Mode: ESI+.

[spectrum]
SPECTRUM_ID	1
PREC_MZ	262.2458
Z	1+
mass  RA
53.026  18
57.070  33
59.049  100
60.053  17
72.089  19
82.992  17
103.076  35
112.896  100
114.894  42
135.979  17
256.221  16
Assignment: Ion formula C15H33O3+; adduct and structure open. The selected precursor is its M+1 isotope peak. It comes off at 8.3 min. Energy setting: 35.

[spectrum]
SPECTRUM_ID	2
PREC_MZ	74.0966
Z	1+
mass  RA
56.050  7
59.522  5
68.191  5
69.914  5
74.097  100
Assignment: Best ion formula, uncertain: C4H12N+. This scan alone may not settle the call. It comes off at 8.3 min. Energy setting: 35.

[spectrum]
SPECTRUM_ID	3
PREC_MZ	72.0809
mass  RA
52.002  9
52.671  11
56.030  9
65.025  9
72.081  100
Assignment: Best ion formula, uncertain: C4H10N+. It comes off at 8.3 min. Energy setting: 35.

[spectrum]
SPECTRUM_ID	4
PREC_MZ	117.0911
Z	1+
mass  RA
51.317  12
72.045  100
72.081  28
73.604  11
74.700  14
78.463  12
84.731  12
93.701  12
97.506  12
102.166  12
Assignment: C6H13O2+; most likely C6H12O2 as [M+H]+. No structure assigned. Some main peaks are unassigned, so the spectrum may be mixed. It comes off at 8.3 min. Energy setting: 35.

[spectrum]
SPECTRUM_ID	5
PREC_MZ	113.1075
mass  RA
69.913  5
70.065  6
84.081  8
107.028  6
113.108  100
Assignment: C6H13N2+; most likely C6H12N2 as [M+H]+. No structure assigned. Confidence 0.80. The spectrum may be mixed. It comes off at 8.3 min. Energy setting: 35.
Ranked candidates for C6H12N2 [M+H]+: 1,4-Diazabicyclo[2.2.2]octane, C1CN2CCN1CC2 (0.36); 1,2-diazabicyclo[3.2.1]octane, C1CC2CCN(C2)N1 (0.03); not listed (0.61)
Fragment ions: 113.108 C6H13N2+ (precursor); 84.081 C5H10N+ loss of CH3N; 70.065 C4H8N+ loss of C2H5N

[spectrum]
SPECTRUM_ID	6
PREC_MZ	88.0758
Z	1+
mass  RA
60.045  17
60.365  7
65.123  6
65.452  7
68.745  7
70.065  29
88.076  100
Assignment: C4H10NO+; most likely C4H9NO as [M+H]+. No structure assigned. This scan alone may not settle the call. Confidence 0.91. It comes off at 8.3 min. Energy setting: 35.
Fragment ions: 88.076 C4H10NO+ (precursor); 70.065 C4H8N+ loss of H2O; 60.045 C2H6NO+ loss of C2H4

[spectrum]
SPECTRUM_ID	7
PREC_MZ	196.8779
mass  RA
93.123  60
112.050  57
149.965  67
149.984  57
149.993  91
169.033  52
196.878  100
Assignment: Reads as inorganic or metal-containing ion. This scan alone may not settle the call. Confidence 0.78. It comes off at 8.3 min. Energy setting: 35.

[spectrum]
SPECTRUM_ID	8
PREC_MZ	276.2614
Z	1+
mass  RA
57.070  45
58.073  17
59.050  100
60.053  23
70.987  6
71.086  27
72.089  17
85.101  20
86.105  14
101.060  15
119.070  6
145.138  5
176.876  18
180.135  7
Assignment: C16H35O3+; most likely C16H34O3 as [M+H]+. No structure assigned. The selected precursor is its M+1 isotope peak. Confidence 0.92. It comes off at 8.3 min. Energy setting: 35.

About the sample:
Species: Vibrio cholerae
Acquired on: Thermo Fusion Orbitrap
Genotype: wild type
Strain: N16961 background
Method: hilic pos
Material: bacterial cells
Sample metadata: sample source: Bacterial origin
Project: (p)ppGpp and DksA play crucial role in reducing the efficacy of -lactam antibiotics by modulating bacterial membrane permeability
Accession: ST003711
